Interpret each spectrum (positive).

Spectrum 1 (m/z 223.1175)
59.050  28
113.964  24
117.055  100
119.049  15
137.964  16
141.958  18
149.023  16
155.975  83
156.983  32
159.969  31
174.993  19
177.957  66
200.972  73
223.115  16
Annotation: C9H19O6+; most likely C9H18O6 as [M+H]+. No structure assigned. Some main peaks are unassigned, so the spectrum may be mixed. Observed at 1.2 min.

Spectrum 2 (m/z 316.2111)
84.081  14 C5H10N+
86.096  48 C5H12N+
87.044  16 C4H7O2+
102.091  5 C5H12NO+
149.060  19 C9H9O2+
150.063  5
159.065  17 C7H11O4+
175.096  6 C8H15O4+
176.091  18 C7H14NO4+
191.104  15
199.181  22
216.123  82 C10H18NO4+
217.126  5
316.211  100 precursor
Annotation: [M+H]+ of C16H29NO5; best candidate, uncertain: COC(=O)CCC(=O)OCCN1C(C)(C)CC(O)CC1(C)C. A better scan would help confirm this. Observed at 1.3 min.
Ranked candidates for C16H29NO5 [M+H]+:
- COC(=O)CCC(=O)OCCN1C(C)(C)CC(O)CC1(C)C: 0.52
- C=C(CC(=O)OC)OOCCN1C(C)(C)CC(O)CC1(C)C: 0.03
- something else: 0.45

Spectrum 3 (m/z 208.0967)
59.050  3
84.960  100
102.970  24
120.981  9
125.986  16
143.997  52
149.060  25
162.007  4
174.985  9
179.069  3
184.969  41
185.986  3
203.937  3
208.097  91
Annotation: Tentative composition C11H14NO3+. This ion alone may not settle the call. Some main peaks are unassigned, so the spectrum may be mixed. Observed at 1.3 min.

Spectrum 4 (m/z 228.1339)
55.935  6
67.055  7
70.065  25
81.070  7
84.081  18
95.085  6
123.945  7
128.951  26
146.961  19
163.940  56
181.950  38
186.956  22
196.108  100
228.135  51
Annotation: Tentative composition C10H18N3O3+. The call may need more than this one scan. Observed at 1.5 min.

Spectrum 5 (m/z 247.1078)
81.070  7 C6H9+
86.096  13
99.982  7
156.081  100 C11H10N+
160.076  8 C10H10NO+
174.091  10 C11H12NO+
175.074  8
179.957  8
185.789  8
188.071  11 C11H10NO2+
202.086  10 C12H12NO2+
224.928  35
229.098  9
230.081  14 C13H12NO3+
Annotation: C13H15N2O3+; most likely C13H14N2O3 as [M+H]+. No structure assigned. Observed at 1.5 min.
Ranked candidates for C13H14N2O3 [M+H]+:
- O=C(O)C1Cc2c([nH]c3ccccc23)C(CO)N1: 0.27
- N-Acetyltryptophan, CC(=O)NC(Cc1c[nH]c2ccccc12)C(=O)O: 0.04
- something else: 0.69

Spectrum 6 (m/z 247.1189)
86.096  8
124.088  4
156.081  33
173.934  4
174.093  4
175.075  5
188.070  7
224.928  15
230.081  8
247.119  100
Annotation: Small ions: 156.081 C11H10N+, 86.096 C5H12N+. Commonly read as 86.096 (leucine or isoleucine immonium), though other structures fit. Observed at 1.5 min.

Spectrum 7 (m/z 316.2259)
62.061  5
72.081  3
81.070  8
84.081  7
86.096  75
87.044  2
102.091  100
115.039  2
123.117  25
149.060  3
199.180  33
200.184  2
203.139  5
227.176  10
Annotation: Small ions: 123.117 C9H15+, 102.091 C5H12NO+, 86.096 C5H12N+, 84.081 C5H10N+, 81.070 C6H9+. Commonly read as 86.096 (leucine or isoleucine immonium), though other structures fit. Observed at 2.0 min.

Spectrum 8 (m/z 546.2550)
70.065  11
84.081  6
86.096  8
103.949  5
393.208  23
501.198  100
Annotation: Neutral losses: C2H7N to 501.198. Formula candidates: C26H44NO7S2+, score 0.78. If C26H44NO7S2+: fragment formulas: 501.198 C24H37O7S2+, 393.208 C22H33O4S+, 86.096 C5H12N+, 84.081 C5H10N+, 70.065 C4H8N+. Observed at 2.3 min.

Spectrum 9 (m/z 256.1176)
84.960  13
85.065  14 C5H9O+
89.060  12 C4H9O2+
98.060  24 C5H8NO+
164.107  15 C10H14NO+
182.118  90 C10H16NO2+
204.934  6
210.112  20 C11H16NO3+
228.123  100 C11H18NO4+
229.126  11
232.928  22
239.149  6
250.939  10
256.116  24 precursor
Annotation: C12H18NO5+; most likely C12H17NO5 as [M+H]+. No structure assigned. Observed at 2.4 min.

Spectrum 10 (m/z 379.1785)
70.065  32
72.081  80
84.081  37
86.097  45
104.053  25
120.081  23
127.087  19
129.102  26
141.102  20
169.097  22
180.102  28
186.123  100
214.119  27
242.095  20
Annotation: Small ions: 169.097 C8H13N2O2+, 141.102 C7H13N2O+, 129.102 C6H13N2O+, 127.087 C6H11N2O+, 120.081 C8H10N+, 86.097 C5H12N+, 84.081 C5H10N+, 72.081 C4H10N+, 70.065 C4H8N+. Commonly read as 120.081 (phenylalanine immonium), 86.097 (leucine or isoleucine immonium), 84.081 (lysine or pipecolate immonium), though other structures fit. Formula candidates: C18H27N4O3S+, score 0.35. Observed at 2.5 min.

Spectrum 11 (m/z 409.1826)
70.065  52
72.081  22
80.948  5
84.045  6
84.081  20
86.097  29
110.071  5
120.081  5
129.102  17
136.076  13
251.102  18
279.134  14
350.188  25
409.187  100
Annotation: Small ions: 136.076 C8H10NO+, 129.102 C6H13N2O+, 120.081 C8H10N+, 110.071 C5H8N3+, 86.097 C5H12N+, 84.081 C5H10N+, 84.045 C4H6NO+, 72.081 C4H10N+, 70.065 C4H8N+. Commonly read as 136.076 (tyrosine immonium), 86.097 (leucine or isoleucine immonium), 84.081 (lysine or pipecolate immonium), though other structures fit. Observed at 2.5 min.

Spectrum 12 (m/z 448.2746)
70.065  18
72.081  13
73.028  5 C3H5O2+
84.081  20
86.096  32
87.044  100 C4H7O2+
89.060  18 C4H9O2+
113.060  16 C6H9O2+
120.081  5
129.102  13
131.071  7 C6H11O3+
136.076  5
173.128  5
187.107  5
Annotation: Tentative composition C18H42NO11+. Observed at 2.5 min.

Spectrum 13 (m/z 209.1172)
84.960  76
102.970  18
107.086  12 C8H11+
119.086  13 C9H11+
121.101  100 C9H13+
131.086  13 C10H11+
135.117  19 C10H15+
143.997  31
145.101  22 C11H13+
149.060  13 C9H9O2+
149.096  33 C10H13O+
163.112  83 C11H15O+
191.107  58 C12H15O2+
209.117  11 precursor
Annotation: C12H17O3+; most likely C12H16O3 as [M+H]+. No structure assigned. Observed at 2.7 min.

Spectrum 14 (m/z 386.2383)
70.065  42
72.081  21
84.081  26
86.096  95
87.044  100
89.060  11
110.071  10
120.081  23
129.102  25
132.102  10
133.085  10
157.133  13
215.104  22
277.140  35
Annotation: Small ions: 157.133 C8H17N2O+, 132.102 C6H14NO2+, 129.102 C6H13N2O+, 120.081 C8H10N+, 110.071 C5H8N3+, 89.060 C4H9O2+, 87.044 C4H7O2+, 86.096 C5H12N+, 84.081 C5H10N+, 72.081 C4H10N+, 70.065 C4H8N+. Commonly read as 120.081 (phenylalanine immonium), 86.096 (leucine or isoleucine immonium), 84.081 (lysine or pipecolate immonium), though other structures fit. Formula candidates: C16H36NO9+, score 0.16. Observed at 2.9 min.

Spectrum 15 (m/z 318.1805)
70.065  5 C4H8N+
72.081  13 C4H10N+
84.081  15 C5H10N+
86.096  15 C5H12N+
120.081  12 C8H10N+
129.102  6 C6H13N2O+
136.076  4
159.969  4
176.094  4
193.098  34 C10H13N2O2+
194.105  100 C10H14N2O2+•
220.181  5 C13H22N3+
267.883  5
318.181  61 precursor
Annotation: Tentative composition C17H24N3O3+. Observed at 2.9 min.

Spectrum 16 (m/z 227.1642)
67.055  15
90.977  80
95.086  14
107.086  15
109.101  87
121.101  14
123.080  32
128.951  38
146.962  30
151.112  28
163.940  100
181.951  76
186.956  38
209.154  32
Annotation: Tentative composition C13H23O3+. The call may need more than this one scan. Some main peaks are unassigned, so the spectrum may be mixed. Observed at 3.0 min.

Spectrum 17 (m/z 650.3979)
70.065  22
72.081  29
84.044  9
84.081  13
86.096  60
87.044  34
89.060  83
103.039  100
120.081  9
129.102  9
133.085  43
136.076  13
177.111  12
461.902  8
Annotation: Small ions: 136.076 C8H10NO+, 133.085 C6H13O3+, 129.102 C6H13N2O+, 120.081 C8H10N+, 103.039 C4H7O3+, 89.060 C4H9O2+, 87.044 C4H7O2+, 86.096 C5H12N+, 84.081 C5H10N+, 84.044 C4H6NO+, 72.081 C4H10N+, 70.065 C4H8N+. Commonly read as 133.085 (polyethylene glycol unit), 89.060 (polyethylene glycol unit), 86.096 (leucine or isoleucine immonium), though other structures fit. Observed at 3.1 min.

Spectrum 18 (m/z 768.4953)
70.065  8
72.081  5
84.081  6
86.096  18
87.044  13 C4H7O2+
89.060  100 C4H9O2+
110.072  5
120.080  5
131.119  3
133.086  57 C6H13O3+
136.076  7
177.112  15 C8H17O4+
243.036  4
345.986  4
Annotation: C34H74NO17+; most likely C34H70O17 as [M+NH4]+. No structure assigned. Class: Organooxygen compounds. Observed at 3.3 min.
Ranked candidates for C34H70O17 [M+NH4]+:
- CCOCCOCCOCCOCCOCCOCCOCCOCCOCCOCCOCCOCCOCCOCCOCCOCCO (in silico): 0.14
- something else: 0.86

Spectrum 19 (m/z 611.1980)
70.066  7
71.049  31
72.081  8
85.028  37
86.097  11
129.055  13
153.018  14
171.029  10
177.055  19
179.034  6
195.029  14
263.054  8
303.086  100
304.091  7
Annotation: Small ions: 171.029 C7H7O5+, 129.055 C6H9O3+, 86.097 C5H12N+, 85.028 C4H5O2+, 72.081 C4H10N+, 71.049 C4H7O+, 70.066 C4H8N+. Formula candidates: C29H31N4O11+, score 0.08. Observed at 3.3 min.

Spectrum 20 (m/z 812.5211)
70.065  12
72.081  10
84.045  5
84.081  9
86.096  11
87.044  21 C4H7O2+
89.060  100 C4H9O2+
129.103  7
133.086  50 C6H13O3+
136.076  6
177.113  9 C8H17O4+
382.243  5 C17H36NO8+
437.064  6
520.689  6
Annotation: Tentative composition C36H78NO18+. The call may need more than this one scan. Observed at 3.4 min.
Ranked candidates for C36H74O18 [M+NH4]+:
- COCCOCCOCCOCCOCCOCCOCCOCCOCCOCCOCCOCCOCCOCCOCCOCCOCCOC: 0.36
- COCCOCCOCCOCCOCCOCC(COCCOCCOCCOCCOCCOC)OCCOCCOCCOCCOCCOC: 0.03
- something else: 0.61

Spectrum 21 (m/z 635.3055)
70.065  9 C4H8N+
72.081  9 C4H10N+
84.081  9 C5H10N+
86.096  13 C5H12N+
89.060  22
110.071  6 C5H8N3+
120.081  7 C8H10N+
129.102  5 C6H13N2O+
133.086  12
136.076  3
343.165  100 C19H23N2O4+
344.169  8
466.233  2
635.302  5 precursor
Annotation: Tentative composition C34H43N4O8+. Observed at 3.5 min.

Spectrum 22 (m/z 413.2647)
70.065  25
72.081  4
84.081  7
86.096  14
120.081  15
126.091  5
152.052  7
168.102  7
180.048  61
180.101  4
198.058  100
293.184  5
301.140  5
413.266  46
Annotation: Small ions: 168.102 C9H14NO2+, 120.081 C8H10N+, 86.096 C5H12N+, 84.081 C5H10N+, 70.065 C4H8N+. Commonly read as 70.065 (proline immonium), though other structures fit. Observed at 3.6 min.

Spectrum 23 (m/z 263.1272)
60.056  6
130.049  7
148.113  10
161.060  9 C10H9O2+
162.049  5
203.107  100 C13H15O2+
204.111  11
263.126  29 precursor
Annotation: C15H19O4+; most likely C15H18O4 as [M+H]+. No structure assigned. Observed at 3.7 min.

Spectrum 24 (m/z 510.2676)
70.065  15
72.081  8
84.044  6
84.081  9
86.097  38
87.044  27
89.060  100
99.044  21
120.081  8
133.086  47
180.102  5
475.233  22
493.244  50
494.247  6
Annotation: Small ions: 133.086 C6H13O3+, 120.081 C8H10N+, 99.044 C5H7O2+, 89.060 C4H9O2+, 87.044 C4H7O2+, 86.097 C5H12N+, 84.081 C5H10N+, 84.044 C4H6NO+, 72.081 C4H10N+, 70.065 C4H8N+. Commonly read as 133.086 (polyethylene glycol unit), 89.060 (polyethylene glycol unit), 86.097 (leucine or isoleucine immonium), though other structures fit. Formula candidates: C26H40NO9+, score 0.45. Observed at 3.8 min.

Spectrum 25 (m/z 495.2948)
95.085  27 C7H11+
159.117  25 C12H15+
161.133  27 C12H17+
171.117  26 C13H15+
187.148  57 C14H19+
227.143  26 C16H19O+
279.211  28
309.184  42
315.231  100 C21H31O2+
323.200  29
327.195  31
367.226  30 C24H31O3+
369.206  27
389.268  36 C24H37O4+
Annotation: Tentative composition C27H43O8+. This ion alone may not settle the call. Observed at 4.4 min.

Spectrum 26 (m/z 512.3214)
187.148  45 C14H19+
309.184  32
315.231  100 C21H31O2+
327.195  28
339.232  27
351.196  24
367.227  31 C24H31O3+
369.206  31
385.237  29 C24H33O4+
389.269  44 C24H37O4+
401.232  25 C24H33O5+
409.237  25 C26H33O4+
459.274  28 C27H39O6+
495.297  26
Annotation: C27H46NO8+; most likely C27H42O8 as [M+NH4]+. No structure assigned. Observed at 4.4 min.

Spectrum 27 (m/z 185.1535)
69.070  38 C5H9+
81.070  15 C6H9+
83.086  40 C6H11+
84.960  100
93.070  26 C7H9+
95.085  15 C7H11+
97.065  15 C6H9O+
102.970  20
107.085  24 C8H11+
121.101  14 C9H13+
143.997  21
149.132  62 C11H17+
162.007  23
167.143  25 C11H19O+
Annotation: The ion is C11H21O2+. Observed at 4.4 min.

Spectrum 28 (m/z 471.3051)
75.914  2
81.070  3
84.081  3
89.060  4
102.091  100 C5H12NO+
120.080  3
123.117  13 C9H15+
128.107  3
401.306  5
471.306  17 precursor
Annotation: C24H43N2O7+; most likely C24H42N2O7 as [M+H]+. No structure assigned. Observed at 4.4 min.

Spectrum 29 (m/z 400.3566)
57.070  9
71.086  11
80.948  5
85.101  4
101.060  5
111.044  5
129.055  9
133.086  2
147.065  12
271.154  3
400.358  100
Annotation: Small ions: 133.086 C6H13O3+, 129.055 C6H9O3+, 111.044 C6H7O2+, 101.060 C5H9O2+, 85.101 C6H13+, 71.086 C5H11+, 57.070 C4H9+. Commonly read as 133.086 (polyethylene glycol unit), though other structures fit. Observed at 4.7 min.

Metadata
Organism: Homo sapiens
MS platform: Q Exactive
Material: stool
Method: C18 RP UHPLC positive, Q Exactive
Treatment: stored in buffer
Dataset: Neurogerm Core buffer-stored samples.
Keywords: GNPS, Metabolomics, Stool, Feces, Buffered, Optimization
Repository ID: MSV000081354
